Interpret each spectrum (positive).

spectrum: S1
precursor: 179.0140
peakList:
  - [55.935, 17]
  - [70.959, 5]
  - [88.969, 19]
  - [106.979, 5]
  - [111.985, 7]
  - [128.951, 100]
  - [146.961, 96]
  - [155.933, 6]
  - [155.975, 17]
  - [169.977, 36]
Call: Likely inorganic or metal-containing ion. (p = 0.80). It comes off at 2.4 min.

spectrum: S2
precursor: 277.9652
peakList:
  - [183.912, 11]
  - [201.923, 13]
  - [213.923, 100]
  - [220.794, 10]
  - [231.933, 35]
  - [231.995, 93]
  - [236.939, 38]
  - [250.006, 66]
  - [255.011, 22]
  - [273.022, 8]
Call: Likely inorganic or metal-containing ion. (p = 0.80). It comes off at 2.5 min.

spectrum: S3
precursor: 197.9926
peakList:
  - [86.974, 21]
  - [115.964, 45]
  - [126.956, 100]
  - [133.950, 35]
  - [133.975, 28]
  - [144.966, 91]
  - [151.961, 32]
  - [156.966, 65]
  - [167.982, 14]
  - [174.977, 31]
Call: Likely inorganic or metal-containing ion. (p = 0.80). It comes off at 2.5 min.

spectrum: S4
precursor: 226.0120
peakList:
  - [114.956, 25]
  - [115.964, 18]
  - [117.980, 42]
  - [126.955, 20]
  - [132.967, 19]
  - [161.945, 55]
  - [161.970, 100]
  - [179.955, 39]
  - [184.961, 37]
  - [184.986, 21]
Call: Likely inorganic or metal-containing ion. (p = 0.80). It comes off at 2.6 min.

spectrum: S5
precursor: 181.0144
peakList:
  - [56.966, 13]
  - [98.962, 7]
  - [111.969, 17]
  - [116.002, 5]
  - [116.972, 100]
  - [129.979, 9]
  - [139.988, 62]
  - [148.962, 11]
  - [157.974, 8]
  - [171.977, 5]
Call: Likely inorganic or metal-containing ion. (p = 0.80). It comes off at 2.6 min.

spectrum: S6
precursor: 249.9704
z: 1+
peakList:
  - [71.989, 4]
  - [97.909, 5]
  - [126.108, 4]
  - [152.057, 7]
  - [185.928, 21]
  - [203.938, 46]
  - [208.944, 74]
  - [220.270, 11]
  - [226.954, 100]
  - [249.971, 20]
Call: Likely inorganic or metal-containing ion. (p = 0.80). It comes off at 2.7 min.

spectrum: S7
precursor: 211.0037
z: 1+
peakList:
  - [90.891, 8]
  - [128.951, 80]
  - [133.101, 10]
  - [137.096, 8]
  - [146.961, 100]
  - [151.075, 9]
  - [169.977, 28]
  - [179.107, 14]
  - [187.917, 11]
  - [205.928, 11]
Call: Likely inorganic or metal-containing ion. (p = 0.80). It comes off at 2.9 min.

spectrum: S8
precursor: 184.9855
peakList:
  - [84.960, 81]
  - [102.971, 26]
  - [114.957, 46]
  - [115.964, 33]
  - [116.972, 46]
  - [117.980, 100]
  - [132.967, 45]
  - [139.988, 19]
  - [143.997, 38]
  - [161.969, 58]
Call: Likely inorganic or metal-containing ion. (p = 0.80). It comes off at 2.9 min.

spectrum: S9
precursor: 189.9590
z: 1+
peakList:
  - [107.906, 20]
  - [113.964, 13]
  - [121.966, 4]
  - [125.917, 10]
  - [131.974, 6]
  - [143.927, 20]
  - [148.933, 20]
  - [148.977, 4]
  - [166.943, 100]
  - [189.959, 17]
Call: Likely inorganic or metal-containing ion. (p = 0.80). It comes off at 3.0 min.

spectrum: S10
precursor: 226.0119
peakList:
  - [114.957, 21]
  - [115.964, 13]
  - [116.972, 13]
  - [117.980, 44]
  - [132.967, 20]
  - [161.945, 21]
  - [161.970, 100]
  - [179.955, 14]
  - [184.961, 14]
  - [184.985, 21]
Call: Likely inorganic or metal-containing ion. (p = 0.80). It comes off at 3.1 min.

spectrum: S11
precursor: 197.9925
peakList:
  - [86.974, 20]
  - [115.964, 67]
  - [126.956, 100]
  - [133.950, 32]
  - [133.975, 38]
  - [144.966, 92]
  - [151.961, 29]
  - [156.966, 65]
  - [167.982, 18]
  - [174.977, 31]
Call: Likely inorganic or metal-containing ion. (p = 0.80). It comes off at 3.1 min.

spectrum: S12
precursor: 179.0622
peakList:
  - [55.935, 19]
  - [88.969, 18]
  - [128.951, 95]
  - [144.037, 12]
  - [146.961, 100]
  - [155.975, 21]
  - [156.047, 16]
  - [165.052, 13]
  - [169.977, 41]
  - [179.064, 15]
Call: No annotation. It comes off at 3.1 min.

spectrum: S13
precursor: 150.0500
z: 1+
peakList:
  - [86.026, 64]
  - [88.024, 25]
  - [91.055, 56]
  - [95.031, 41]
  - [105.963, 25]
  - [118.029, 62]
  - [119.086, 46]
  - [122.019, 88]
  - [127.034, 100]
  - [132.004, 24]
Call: Mass differences fit C2H4 to 122.019. It comes off at 3.1 min.

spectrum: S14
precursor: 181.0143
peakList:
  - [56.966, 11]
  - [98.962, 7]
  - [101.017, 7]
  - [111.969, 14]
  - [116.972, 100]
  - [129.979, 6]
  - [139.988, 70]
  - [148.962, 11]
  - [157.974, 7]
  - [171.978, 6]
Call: Likely inorganic or metal-containing ion. (p = 0.80). It comes off at 3.1 min.

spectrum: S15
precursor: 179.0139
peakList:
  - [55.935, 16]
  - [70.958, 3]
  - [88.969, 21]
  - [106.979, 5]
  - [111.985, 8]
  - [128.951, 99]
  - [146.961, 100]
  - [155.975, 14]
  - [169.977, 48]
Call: Likely inorganic or metal-containing ion. (p = 0.80). It comes off at 3.2 min.

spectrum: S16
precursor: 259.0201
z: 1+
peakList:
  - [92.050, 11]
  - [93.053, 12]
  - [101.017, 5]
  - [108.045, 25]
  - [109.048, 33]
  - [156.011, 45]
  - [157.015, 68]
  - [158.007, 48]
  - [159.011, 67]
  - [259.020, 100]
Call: No annotation. It comes off at 3.2 min.

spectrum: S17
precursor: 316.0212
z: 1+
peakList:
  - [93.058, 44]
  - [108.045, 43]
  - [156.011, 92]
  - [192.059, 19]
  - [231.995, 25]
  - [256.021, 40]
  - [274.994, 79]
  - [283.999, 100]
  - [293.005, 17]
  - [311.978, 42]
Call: Unknown. It comes off at 3.2 min.

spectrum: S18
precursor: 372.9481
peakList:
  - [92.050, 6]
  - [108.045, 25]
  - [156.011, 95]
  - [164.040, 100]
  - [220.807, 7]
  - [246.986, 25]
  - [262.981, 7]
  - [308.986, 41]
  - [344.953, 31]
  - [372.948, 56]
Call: Mass differences fit CO to 344.953. It comes off at 3.2 min.

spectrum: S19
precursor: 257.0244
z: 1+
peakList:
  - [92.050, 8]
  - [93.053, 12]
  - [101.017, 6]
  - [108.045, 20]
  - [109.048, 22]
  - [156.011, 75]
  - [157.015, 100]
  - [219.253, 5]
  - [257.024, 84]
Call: Likely Sulfathiazole, Nc1ccc(S(=O)(=O)Nc2nccs2)cc1 (C9H9N3O2S2, [M+H]+). What was isolated is the M+1 isotope of that ion. (p = 0.89). It comes off at 3.2 min.

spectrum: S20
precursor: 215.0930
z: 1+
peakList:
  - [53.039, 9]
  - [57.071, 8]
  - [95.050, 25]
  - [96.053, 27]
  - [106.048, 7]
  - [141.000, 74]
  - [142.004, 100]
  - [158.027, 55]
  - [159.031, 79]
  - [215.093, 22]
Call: Mass differences fit C4H8 to 159.031. It comes off at 3.3 min.

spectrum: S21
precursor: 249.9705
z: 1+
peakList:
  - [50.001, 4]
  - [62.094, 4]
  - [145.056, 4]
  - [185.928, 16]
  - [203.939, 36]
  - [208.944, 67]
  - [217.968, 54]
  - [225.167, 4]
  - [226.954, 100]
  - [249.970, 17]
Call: Likely inorganic or metal-containing ion. (p = 0.80). It comes off at 3.4 min.

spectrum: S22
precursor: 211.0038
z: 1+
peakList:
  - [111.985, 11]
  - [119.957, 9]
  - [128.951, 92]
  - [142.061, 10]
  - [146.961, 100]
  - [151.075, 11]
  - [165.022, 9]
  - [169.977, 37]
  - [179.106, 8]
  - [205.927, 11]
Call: Likely iron adduct ion: FeC6H9N3O2+. (p = 0.72). It comes off at 3.4 min.

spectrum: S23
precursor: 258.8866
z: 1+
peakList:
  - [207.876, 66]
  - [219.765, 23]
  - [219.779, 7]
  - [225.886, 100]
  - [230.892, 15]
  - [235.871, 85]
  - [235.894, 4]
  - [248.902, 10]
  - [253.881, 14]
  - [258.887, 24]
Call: Likely iron adduct ion: Fe2C4H5NO5+. (p = 0.76). It comes off at 3.5 min.

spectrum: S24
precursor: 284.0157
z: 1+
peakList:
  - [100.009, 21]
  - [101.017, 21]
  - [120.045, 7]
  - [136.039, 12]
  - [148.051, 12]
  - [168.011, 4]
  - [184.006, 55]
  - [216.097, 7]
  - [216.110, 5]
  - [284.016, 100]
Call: Likely N-[4-(1,3-thiazol-2-ylsulfamoyl)phenyl]formamide, O=CNc1ccc(S(=O)(=O)Nc2nccs2)cc1 (C10H9N3O3S2, [M+H]+). Likely class: Benzene and substituted derivatives. (p = 0.74). It comes off at 3.5 min.
Peak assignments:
m/z 101.017 C3H5N2S+ (C7H5NO3S lost)
m/z 120.045 C7H6NO+ (C3H4N2O2S2 lost)
m/z 136.039 C7H6NO2+ (C3H4N2OS2 lost)
m/z 148.051 C7H6N3O+ (C3H4O2S2 lost)
m/z 168.011 C7H6NO2S+ (C3H4N2OS lost)
m/z 184.006 C7H6NO3S+ (C3H4N2S lost)
m/z 284.016 C10H10N3O3S2+ (precursor)
Ranked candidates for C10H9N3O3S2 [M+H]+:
N-[4-(1,3-thiazol-2-ylsulfamoyl)phenyl]formamide, O=CNc1ccc(S(=O)(=O)Nc2nccs2)cc1 0.74
other 0.26

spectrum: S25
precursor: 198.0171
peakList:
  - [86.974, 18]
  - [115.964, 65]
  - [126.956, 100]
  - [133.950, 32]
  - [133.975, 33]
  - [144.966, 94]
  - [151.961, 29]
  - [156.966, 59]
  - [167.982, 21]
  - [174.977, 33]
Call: Likely inorganic or metal-containing ion. (p = 0.80). It comes off at 3.6 min.

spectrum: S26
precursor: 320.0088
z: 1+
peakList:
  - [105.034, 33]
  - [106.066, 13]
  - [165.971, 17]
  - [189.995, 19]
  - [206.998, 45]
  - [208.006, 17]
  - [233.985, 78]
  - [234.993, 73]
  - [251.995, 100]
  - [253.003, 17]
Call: Likely iron adduct ion: FeC12H12N2O5+. (p = 0.77). It comes off at 3.6 min.

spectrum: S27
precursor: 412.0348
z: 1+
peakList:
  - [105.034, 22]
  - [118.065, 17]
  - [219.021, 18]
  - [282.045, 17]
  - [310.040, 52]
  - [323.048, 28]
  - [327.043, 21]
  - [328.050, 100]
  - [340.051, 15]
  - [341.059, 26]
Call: Ranked ion formulas (unconfirmed): C15H14F3KN3O3S+, score 0.66. If right, neutral C15H14F3N3O3S, [M+K]+. If C15H14F3KN3O3S+: peaks explained: 310.040 C14H10FKN3O2+, 118.065 C8H8N+. It comes off at 3.6 min.

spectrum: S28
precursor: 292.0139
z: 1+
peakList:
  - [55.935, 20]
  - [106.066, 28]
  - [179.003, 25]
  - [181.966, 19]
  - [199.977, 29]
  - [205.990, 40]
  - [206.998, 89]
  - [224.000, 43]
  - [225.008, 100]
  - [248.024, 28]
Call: Likely iron adduct ion: FeC11H12N2O4+. (p = 0.63). It comes off at 3.6 min.

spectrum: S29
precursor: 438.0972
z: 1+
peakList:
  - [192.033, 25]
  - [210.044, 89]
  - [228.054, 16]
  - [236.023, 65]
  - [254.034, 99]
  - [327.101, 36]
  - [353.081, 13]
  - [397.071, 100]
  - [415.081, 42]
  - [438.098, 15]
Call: Ranked ion formulas (unconfirmed): C18H20N3O8S+, score 0.29. It comes off at 3.6 min.

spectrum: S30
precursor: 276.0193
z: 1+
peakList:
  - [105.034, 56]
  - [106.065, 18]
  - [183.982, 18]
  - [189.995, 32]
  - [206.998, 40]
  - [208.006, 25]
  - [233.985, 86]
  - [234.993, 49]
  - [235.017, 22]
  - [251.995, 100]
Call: Likely iron adduct ion: FeC11H12N2O3+. (p = 0.86). It comes off at 3.6 min.

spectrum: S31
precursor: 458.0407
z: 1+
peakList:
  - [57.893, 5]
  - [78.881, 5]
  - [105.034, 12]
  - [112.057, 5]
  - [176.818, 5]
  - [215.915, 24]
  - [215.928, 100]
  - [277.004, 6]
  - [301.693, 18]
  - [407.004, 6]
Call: Likely inorganic or metal-containing ion. (p = 0.80). It comes off at 3.7 min.

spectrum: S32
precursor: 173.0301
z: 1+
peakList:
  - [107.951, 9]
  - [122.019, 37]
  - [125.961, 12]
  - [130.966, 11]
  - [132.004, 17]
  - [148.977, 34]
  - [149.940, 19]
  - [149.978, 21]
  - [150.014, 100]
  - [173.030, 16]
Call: Likely inorganic or metal-containing ion. A better scan would help confirm this. (p = 0.78). It comes off at 3.7 min.

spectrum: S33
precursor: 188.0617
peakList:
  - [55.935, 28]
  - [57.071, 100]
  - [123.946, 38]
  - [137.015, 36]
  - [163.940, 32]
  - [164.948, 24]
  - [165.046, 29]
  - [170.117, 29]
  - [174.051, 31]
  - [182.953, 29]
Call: Not annotated. It comes off at 3.8 min.

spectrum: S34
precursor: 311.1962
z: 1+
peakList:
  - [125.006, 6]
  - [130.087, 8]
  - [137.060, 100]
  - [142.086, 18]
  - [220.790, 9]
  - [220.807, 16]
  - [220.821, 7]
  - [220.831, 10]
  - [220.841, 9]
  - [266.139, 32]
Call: Ion formula probably C16H27N2O4+. Another ion of the same compound would help confirm this. (p = 0.78). It comes off at 3.8 min.
Peak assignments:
m/z 130.087 C6H12NO2+ (C10H15NO2 lost)
m/z 137.060 C8H9O2+ (C8H18N2O2 lost)
m/z 142.086 C7H12NO2+ (C9H15NO2 lost)
m/z 266.139 C14H20NO4+ (C2H7N lost)

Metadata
Instrument: Q-Exactive HF
Preparation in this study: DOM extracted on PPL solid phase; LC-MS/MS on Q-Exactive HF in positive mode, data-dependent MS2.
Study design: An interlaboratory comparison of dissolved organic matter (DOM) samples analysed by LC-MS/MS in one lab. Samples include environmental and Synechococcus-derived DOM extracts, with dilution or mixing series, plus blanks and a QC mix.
Run type: pooled QC
Method: Q-Exactive HF, positive mode, MS2
Project: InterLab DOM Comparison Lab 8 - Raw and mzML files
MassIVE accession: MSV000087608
